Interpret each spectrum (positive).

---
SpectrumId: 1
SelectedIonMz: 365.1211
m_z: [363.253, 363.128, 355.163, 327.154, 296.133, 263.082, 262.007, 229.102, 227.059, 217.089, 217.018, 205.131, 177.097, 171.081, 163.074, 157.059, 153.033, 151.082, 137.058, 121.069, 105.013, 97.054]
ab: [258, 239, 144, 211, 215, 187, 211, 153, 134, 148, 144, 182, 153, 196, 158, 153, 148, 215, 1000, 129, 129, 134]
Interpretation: Ion formula probably C16H22NaO8+. Eluted at 2.8 min.

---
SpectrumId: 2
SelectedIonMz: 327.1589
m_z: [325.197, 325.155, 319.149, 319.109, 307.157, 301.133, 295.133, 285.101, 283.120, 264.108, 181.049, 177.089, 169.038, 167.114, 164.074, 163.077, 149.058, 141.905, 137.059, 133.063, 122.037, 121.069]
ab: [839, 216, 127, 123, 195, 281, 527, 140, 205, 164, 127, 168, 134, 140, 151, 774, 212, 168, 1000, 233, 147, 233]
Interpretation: Losses from the precursor: CH4O to 295.133. Eluted at 2.8 min.

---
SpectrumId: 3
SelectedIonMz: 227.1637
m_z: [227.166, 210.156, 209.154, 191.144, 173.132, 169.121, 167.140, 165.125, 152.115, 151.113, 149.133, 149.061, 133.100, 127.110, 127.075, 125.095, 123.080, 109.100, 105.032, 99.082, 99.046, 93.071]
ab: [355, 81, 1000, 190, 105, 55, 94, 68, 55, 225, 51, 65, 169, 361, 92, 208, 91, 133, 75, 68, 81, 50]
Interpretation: Likely formula C13H22O3 ([M+H]+, ion C13H23O3+). A better scan would help confirm this. Eluted at 2.8 min.
Assigned peaks: 227.166 = C13H23O3+ precursor; 209.154 = C13H21O2+ (H2O lost); 191.144 = C13H19O+ (2 H2O lost); 173.132 = C13H17+ (3 H2O lost); 149.133 = C11H17+ (C2H6O3 lost); 133.100 = C10H13+ (C3H10O3 lost); 127.075 = C7H11O2+; 125.095 = C8H13O+; 123.080 = C8H11O+

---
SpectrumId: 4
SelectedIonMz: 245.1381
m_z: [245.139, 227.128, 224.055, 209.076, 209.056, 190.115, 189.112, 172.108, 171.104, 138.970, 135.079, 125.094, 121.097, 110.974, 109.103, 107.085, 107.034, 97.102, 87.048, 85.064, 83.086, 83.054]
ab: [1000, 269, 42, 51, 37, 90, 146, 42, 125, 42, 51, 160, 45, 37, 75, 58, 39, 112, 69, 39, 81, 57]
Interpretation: Likely formula C12H20O5 ([M+H]+, ion C12H21O5+). Eluted at 2.9 min.

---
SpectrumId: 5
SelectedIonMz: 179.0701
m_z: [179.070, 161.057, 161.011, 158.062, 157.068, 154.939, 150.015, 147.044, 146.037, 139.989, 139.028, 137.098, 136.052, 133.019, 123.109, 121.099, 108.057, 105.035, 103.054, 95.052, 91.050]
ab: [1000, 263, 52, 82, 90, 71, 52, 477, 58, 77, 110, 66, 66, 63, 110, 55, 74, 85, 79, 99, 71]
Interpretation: Likely formula C10H10O3 ([M+H]+, ion C10H11O3+). Eluted at 2.9 min.

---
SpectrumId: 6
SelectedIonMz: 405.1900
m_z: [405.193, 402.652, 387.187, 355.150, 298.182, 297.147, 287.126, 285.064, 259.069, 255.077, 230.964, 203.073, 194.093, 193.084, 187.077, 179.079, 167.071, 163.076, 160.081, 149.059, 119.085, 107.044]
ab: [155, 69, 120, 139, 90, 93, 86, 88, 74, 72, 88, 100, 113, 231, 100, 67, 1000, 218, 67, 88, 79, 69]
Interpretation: Likely formula C22H28O7 ([M+H]+, ion C22H29O7+). Eluted at 2.9 min.
Assigned peaks: 405.193 = C22H29O7+ precursor; 297.147 = C19H21O3+; 287.126 = C17H19O4+; 194.093 = C11H14O3+•; 167.071 = C9H11O3+; 163.076 = C10H11O2+; 149.059 = C9H9O2+; 119.085 = C9H11+
Possible structures for C22H30O8 [M+H-H2O]+ (probability): 0.13 5,5'-Dimethoxysecoisolariciresinol, COc1cc(CC(CO)C(CO)Cc2cc(OC)c(O)c(OC)c2)cc(OC)c1O; 0.87 none of these

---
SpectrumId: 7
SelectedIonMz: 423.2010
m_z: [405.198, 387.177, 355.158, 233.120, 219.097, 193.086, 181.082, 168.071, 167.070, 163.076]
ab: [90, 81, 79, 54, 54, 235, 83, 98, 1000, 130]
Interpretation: Likely formula C22H30O8 ([M+H]+, ion C22H31O8+). A better scan would help confirm this. Eluted at 2.9 min.
Assigned peaks: 193.086 = C11H13O3+; 167.070 = C9H11O3+; 163.076 = C10H11O2+
Possible structures for C22H30O8 [M+H]+ (probability): 0.30 5,5'-Dimethoxysecoisolariciresinol, COc1cc(CC(CO)C(CO)Cc2cc(OC)c(O)c(OC)c2)cc(OC)c1O; 0.03 COc1cc(O)c(C(O)C(C)C(CO)Cc2cc(O)c(OC)c(OC)c2)cc1OC (in silico); 0.67 none of these

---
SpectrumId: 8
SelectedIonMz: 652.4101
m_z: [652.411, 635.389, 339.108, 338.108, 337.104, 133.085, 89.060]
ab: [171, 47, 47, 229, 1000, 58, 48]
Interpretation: Ion formula probably C28H62NO15+. Eluted at 2.9 min.

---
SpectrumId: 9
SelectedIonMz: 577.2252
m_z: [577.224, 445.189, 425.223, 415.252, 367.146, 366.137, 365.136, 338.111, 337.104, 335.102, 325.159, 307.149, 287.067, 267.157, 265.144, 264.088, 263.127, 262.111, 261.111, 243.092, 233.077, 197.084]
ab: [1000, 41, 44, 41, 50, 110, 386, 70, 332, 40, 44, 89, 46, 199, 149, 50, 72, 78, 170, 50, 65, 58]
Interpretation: Ion formula probably C27H38NaO12+. A better scan would help confirm this. Eluted at 2.9 min.
Assigned peaks: 577.224 = C27H38NaO12+ precursor; 365.136 = C20H22NaO5+; 338.111 = C18H19NaO5+•; 337.104 = C18H18NaO5+; 325.159 = C24H21O+; 307.149 = C24H19+; 267.157 = C13H24NaO4+; 265.144 = C15H21O4+; 263.127 = C15H19O4+; 261.111 = C15H17O4+; 233.077 = C11H14NaO4+

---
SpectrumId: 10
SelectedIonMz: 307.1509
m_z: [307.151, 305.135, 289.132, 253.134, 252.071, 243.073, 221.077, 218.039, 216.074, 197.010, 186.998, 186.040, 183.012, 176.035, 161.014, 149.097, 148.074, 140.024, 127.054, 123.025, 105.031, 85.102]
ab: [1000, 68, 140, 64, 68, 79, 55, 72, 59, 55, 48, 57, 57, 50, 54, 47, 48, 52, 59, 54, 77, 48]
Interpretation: Ion formula probably C15H24NaO5+. A better scan would help confirm this. Eluted at 2.9 min.

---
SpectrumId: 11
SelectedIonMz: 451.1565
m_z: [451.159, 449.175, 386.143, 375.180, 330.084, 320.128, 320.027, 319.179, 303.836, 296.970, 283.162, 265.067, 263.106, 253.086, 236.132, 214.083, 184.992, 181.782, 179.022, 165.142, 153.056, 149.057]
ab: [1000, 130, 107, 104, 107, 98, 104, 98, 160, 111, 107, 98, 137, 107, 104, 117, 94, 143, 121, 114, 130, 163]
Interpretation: Ion formula probably C20H28NaO10+. Another ion of the same compound would help confirm this. Eluted at 2.9 min.

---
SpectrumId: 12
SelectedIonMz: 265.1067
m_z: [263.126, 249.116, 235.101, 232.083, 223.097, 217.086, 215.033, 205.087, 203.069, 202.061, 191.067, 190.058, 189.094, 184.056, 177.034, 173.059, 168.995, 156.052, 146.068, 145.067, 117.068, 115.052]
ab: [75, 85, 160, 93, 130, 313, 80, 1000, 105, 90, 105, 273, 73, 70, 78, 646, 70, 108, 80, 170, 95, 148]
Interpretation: Composition C14H17O5+; not identified further. A better scan would help confirm this. Eluted at 2.9 min.
Assigned peaks: 223.097 = C12H15O4+ (C2H2O lost); 217.086 = C13H13O3+ (CH4O2 lost); 205.087 = C12H13O3+ (C2H4O2 lost); 203.069 = C12H11O3+ (C2H6O2 lost); 173.059 = C11H9O2+ (C3H8O3 lost)

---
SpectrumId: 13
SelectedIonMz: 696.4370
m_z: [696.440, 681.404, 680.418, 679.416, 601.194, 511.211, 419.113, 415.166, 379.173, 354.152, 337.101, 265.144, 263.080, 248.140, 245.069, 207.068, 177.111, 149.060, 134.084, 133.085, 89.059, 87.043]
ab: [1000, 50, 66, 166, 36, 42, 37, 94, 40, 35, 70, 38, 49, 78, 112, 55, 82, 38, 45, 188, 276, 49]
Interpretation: Ion formula probably C30H66NO16+. Eluted at 2.9 min.

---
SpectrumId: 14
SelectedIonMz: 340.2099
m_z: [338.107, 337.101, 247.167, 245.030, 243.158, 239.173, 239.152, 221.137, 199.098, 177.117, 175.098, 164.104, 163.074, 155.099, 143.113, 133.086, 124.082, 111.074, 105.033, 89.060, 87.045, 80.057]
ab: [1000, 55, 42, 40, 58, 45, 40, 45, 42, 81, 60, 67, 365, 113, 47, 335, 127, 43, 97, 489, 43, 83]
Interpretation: Fragments with one fitting formula: 133.086 C6H13O3+, 89.060 C4H9O2+. Possible markers: 133.086 (polyethylene glycol unit), 89.060 (polyethylene glycol unit). Eluted at 3.0 min.

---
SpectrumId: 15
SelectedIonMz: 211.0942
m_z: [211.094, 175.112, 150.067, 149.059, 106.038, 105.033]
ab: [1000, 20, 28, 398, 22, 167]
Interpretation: Ion formula probably C9H16NaO4+. A better scan would help confirm this. Eluted at 3.0 min.

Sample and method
Source: Homo sapiens
Mass spectrometer: maXis
Study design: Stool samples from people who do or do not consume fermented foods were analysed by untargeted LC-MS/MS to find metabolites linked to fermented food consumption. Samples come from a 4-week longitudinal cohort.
Material: feces
Dataset: Danone fermentation study
